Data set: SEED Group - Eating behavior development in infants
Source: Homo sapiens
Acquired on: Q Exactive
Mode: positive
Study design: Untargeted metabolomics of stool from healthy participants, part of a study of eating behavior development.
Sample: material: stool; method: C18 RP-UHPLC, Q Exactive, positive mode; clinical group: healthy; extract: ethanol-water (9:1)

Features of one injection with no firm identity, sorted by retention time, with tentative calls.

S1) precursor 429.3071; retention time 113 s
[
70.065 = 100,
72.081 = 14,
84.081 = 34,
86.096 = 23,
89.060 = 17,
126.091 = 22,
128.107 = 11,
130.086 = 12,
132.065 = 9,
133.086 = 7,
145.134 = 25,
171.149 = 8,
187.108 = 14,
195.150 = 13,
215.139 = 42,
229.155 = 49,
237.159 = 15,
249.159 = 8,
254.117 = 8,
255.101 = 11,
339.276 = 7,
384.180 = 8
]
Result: Fragments with one fitting formula: 145.134 C7H17N2O+, 130.086 C6H12NO2+, 126.091 C7H12NO+, 89.060 C4H9O2+, 86.096 C5H12N+, 84.081 C5H10N+, 72.081 C4H10N+, 70.065 C4H8N+. Tentative formulas, best first: C21H41N4O5+ (87% of fragment height). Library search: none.

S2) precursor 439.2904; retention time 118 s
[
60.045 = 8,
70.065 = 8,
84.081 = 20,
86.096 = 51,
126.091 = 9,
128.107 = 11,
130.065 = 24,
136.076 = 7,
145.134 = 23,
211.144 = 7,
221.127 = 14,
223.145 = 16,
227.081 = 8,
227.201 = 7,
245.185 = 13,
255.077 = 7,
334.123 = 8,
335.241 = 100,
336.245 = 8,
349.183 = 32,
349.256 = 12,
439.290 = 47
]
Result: Best ion formula, uncertain: C22H39N4O5+. This spectrum alone may not be enough to confirm it.

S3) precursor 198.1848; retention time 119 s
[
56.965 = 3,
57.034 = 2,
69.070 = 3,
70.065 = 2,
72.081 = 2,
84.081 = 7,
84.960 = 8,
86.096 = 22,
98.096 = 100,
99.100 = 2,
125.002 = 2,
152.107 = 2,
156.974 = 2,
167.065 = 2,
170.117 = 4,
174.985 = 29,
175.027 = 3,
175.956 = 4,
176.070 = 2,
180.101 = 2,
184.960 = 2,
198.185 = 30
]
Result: Fragment formulas: 98.096 C6H12N+, 86.096 C5H12N+, 84.081 C5H10N+. Ion C12H24NO+, likely [M+H]+ of C12H23NO; structure open.

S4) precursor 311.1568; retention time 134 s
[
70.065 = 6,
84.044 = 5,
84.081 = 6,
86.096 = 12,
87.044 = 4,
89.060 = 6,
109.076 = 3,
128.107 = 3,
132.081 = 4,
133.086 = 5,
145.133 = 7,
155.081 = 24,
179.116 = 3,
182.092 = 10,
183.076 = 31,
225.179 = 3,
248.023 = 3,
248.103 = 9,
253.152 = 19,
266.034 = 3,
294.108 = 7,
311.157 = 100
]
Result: Losses from the precursor: C5H8O4 to 179.116. Fragments with one fitting formula: 155.081 C7H11N2O2+, 132.081 C9H10N+, 89.060 C4H9O2+, 87.044 C4H7O2+, 86.096 C5H12N+, 84.081 C5H10N+, 84.044 C4H6NO+, 70.065 C4H8N+. No formula scored well. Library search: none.

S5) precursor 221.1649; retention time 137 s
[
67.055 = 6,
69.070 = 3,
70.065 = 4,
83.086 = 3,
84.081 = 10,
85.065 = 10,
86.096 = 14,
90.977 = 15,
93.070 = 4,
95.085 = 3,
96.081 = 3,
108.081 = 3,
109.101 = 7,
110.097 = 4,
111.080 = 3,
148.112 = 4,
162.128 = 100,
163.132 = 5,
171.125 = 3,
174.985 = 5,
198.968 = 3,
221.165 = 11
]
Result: Main product ions: 162.128 C11H16N+, 86.096 C5H12N+, 85.065 C5H9O+, 84.081 C5H10N+. Ion C13H21N2O+, likely [M+H]+ of C13H20N2O; structure open.

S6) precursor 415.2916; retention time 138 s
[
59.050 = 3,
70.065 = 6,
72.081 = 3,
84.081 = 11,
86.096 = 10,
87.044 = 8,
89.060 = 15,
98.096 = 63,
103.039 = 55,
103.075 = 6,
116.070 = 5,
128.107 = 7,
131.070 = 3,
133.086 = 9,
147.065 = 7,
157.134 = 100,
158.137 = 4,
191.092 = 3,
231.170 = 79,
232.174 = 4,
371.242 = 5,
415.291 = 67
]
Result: Best ion formula, uncertain: C20H39N4O5+. This ion alone may not settle the call.

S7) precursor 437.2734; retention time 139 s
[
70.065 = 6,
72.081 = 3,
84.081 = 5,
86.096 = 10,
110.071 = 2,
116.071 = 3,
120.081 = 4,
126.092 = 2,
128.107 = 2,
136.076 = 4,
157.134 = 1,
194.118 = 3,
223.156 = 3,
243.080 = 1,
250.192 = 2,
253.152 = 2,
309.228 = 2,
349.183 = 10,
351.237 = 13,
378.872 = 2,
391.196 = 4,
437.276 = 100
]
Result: Fragments with one fitting formula: 136.076 C8H10NO+, 120.081 C8H10N+, 116.071 C5H10NO2+, 110.071 C5H8N3+, 86.096 C5H12N+, 84.081 C5H10N+, 72.081 C4H10N+, 70.065 C4H8N+. No formula scored well. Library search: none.

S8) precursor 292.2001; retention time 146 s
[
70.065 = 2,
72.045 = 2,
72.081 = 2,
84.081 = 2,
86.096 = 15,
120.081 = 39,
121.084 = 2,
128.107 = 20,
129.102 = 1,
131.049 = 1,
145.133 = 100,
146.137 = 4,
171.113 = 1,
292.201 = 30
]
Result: Fragments with one fitting formula: 145.133 C7H17N2O+, 128.107 C7H14NO+, 120.081 C8H10N+, 86.096 C5H12N+. No formula scored well. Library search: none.

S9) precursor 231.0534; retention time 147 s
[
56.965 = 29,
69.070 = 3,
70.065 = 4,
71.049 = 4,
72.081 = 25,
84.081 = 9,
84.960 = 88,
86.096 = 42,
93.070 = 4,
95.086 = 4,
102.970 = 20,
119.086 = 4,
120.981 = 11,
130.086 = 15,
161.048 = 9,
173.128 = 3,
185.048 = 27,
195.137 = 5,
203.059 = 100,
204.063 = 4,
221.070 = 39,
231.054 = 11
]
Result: Likely calcium adduct ion: CaC9H14NO2Na+.

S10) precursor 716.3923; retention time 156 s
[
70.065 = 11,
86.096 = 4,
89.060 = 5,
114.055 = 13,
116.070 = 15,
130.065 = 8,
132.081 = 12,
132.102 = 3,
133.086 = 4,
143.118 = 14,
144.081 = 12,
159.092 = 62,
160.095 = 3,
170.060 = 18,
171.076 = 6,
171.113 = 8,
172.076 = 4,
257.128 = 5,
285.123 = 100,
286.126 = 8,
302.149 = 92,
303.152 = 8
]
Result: Fragments with one fitting formula: 159.092 C10H11N2+, 144.081 C10H10N+, 143.118 C7H15N2O+, 132.081 C9H10N+, 130.065 C9H8N+, 116.070 C5H10NO2+, 114.055 C5H8NO2+, 70.065 C4H8N+. Tentative formulas, best first: C29H58N5O15+ (100% of fragment height). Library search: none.

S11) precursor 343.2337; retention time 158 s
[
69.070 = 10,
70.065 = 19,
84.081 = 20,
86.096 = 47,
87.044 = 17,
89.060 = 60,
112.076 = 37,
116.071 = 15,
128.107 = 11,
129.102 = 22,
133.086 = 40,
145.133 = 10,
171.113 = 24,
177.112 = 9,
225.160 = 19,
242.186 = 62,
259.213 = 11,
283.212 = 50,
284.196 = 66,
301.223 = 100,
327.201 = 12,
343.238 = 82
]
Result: Losses from the precursor: C2H2O to 301.223, C2H4O2 to 283.212. Tentative formulas, best first: C16H31N4O4+ (100% of fragment height). If right, neutral C16H30N4O4, [M+H]+. Assuming C16H31N4O4+: main product ions: 301.223 C14H29N4O3+, 284.196 C14H26N3O3+, 283.212 C14H27N4O2+, 242.186 C12H24N3O2+. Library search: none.

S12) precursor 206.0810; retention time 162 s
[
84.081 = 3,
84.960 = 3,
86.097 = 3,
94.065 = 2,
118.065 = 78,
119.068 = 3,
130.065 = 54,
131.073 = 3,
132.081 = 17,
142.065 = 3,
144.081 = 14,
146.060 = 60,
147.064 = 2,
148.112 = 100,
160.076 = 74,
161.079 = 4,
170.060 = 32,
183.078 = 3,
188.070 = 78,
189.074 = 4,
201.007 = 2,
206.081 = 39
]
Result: Losses from the precursor: H2O to 188.070, 2 H2O to 170.060, CH2O2 to 160.076, C2H4O2 to 146.060. Assigned ions: 188.070 C11H10NO2+, 170.060 C11H8NO+, 160.076 C10H10NO+, 146.060 C9H8NO+, 130.065 C9H8N+, 118.065 C8H8N+. Likely Indolelactic acid, O=C(O)C(O)Cc1c[nH]c2ccccc12 (C11H11NO3, [M+H]+). Likely class: Indoles and derivatives.
Chance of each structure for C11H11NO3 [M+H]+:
  89% Indolelactic acid, O=C(O)C(O)Cc1c[nH]c2ccccc12
  11% not listed

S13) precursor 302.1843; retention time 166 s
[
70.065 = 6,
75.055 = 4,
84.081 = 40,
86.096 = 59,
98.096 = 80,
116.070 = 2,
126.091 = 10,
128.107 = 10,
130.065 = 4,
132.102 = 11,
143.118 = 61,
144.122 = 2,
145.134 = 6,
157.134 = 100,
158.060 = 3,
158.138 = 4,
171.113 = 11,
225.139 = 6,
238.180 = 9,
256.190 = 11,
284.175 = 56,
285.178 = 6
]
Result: Losses from the precursor: H2O to 284.175. Fragments with one fitting formula: 157.134 C8H17N2O+, 145.134 C7H17N2O+, 143.118 C7H15N2O+, 132.102 C6H14NO2+, 126.091 C7H12NO+, 98.096 C6H12N+, 86.096 C5H12N+, 84.081 C5H10N+. No formula scored well. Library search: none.

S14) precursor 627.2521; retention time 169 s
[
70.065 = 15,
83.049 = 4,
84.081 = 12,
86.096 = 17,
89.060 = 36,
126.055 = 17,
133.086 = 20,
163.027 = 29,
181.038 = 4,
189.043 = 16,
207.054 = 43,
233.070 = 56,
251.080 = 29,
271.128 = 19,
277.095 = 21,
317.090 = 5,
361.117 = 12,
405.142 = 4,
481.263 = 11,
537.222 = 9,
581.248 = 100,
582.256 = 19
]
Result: Losses from the precursor: CH2O2 to 581.248. Fragments with one fitting formula: 89.060 C4H9O2+, 86.096 C5H12N+, 84.081 C5H10N+, 70.065 C4H8N+. Tentative formulas, best first: C25H44N2O14P+ (100% of fragment height). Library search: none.

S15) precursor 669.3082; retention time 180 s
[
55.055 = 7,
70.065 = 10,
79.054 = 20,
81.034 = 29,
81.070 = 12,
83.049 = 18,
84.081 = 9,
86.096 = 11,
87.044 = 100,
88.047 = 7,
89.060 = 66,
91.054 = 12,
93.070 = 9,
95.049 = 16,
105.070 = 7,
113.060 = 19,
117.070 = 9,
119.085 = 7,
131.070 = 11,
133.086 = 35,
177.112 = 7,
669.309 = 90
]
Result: Fragments with one fitting formula: 113.060 C6H9O2+, 95.049 C6H7O+, 91.054 C7H7+, 89.060 C4H9O2+, 87.044 C4H7O2+, 83.049 C5H7O+, 81.034 C5H5O+, 79.054 C6H7+. Tentative formulas, best first: C28H49N2O16+ (100% of fragment height). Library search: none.

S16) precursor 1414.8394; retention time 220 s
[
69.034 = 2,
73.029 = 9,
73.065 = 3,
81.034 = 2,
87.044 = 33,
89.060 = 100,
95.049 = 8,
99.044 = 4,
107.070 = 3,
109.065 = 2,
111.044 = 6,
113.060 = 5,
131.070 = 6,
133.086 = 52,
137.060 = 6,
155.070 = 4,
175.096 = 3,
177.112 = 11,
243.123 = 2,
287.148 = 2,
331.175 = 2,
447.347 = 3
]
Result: Fragments with one fitting formula: 131.070 C6H11O3+, 113.060 C6H9O2+, 111.044 C6H7O2+, 95.049 C6H7O+, 89.060 C4H9O2+, 87.044 C4H7O2+, 73.029 C3H5O2+. No formula scored well. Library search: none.

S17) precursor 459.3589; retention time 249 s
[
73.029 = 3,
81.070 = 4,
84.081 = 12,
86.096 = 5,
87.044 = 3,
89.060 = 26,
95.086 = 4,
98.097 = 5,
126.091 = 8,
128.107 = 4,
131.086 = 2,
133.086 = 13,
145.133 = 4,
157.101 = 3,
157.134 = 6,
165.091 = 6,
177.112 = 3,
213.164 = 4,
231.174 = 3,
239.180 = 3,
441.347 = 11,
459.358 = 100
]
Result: Losses from the precursor: H2O to 441.347. Main product ions: 441.347 C28H45N2O2+, 157.134 C8H17N2O+, 126.091 C7H12NO+, 84.081 C5H10N+. Best ion formula, uncertain: C28H47N2O3+.

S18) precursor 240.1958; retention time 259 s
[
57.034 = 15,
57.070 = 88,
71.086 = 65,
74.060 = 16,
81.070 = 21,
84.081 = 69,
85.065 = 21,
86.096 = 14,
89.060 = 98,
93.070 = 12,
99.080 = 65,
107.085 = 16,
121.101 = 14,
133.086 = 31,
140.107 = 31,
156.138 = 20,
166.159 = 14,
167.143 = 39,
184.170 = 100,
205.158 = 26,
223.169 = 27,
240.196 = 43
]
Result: Losses from the precursor: NH3 to 223.169, H2O + NH3 to 205.158. Best ion formula, uncertain: C14H26NO2+.

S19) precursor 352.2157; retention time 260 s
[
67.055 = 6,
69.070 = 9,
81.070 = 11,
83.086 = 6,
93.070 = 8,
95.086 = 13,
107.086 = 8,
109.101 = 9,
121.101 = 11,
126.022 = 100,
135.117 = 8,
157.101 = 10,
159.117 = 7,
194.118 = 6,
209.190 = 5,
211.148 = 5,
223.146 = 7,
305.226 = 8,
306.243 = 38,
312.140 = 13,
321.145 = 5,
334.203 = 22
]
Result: Assigned ions: 334.203 C16H32NO4S+, 126.022 C2H8NO3S+, 95.086 C7H11+, 81.070 C6H9+. Best ion formula, uncertain: C16H34NO5S+.
Chance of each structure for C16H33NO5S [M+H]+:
  12% CCCCCCCCCCCC(O)CC(=O)NCCS(=O)(=O)O (in silico)
  88% not listed

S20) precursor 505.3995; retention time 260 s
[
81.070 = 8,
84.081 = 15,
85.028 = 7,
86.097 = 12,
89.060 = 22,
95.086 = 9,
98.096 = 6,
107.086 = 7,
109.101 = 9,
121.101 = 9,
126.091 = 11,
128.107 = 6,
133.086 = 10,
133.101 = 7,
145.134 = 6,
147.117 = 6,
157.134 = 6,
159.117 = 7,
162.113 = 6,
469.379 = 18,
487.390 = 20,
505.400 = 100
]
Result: Losses from the precursor: H2O to 487.390, 2 H2O to 469.379. Assigned ions: 487.390 C30H51N2O3+, 469.379 C30H49N2O2+, 126.091 C7H12NO+, 109.101 C8H13+, 86.097 C5H12N+, 84.081 C5H10N+. Best ion formula, uncertain: C30H53N2O4+.

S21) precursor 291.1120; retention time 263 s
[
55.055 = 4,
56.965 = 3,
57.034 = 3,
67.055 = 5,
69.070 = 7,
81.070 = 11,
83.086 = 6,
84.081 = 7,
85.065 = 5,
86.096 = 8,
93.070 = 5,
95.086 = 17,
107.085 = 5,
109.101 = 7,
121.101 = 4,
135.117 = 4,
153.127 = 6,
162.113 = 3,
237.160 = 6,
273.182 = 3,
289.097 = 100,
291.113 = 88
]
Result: Fragments with one fitting formula: 153.127 C10H17O+, 109.101 C8H13+, 95.086 C7H11+, 86.096 C5H12N+, 84.081 C5H10N+, 83.086 C6H11+, 81.070 C6H9+, 69.070 C5H9+. Tentative formulas, best first: C10H19N4O4S+ (93% of fragment height); C18H15N2O2+ (85% of fragment height). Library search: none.

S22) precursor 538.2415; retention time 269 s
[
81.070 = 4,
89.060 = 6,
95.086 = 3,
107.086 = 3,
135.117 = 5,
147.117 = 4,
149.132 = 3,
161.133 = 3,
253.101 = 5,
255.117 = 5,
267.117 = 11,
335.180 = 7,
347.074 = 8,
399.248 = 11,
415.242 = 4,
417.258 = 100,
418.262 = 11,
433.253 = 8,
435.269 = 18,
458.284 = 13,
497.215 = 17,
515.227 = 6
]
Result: Losses from the precursor: SO3 to 458.284. Fragments with one fitting formula: 89.060 C4H9O2+. No formula scored well. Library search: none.
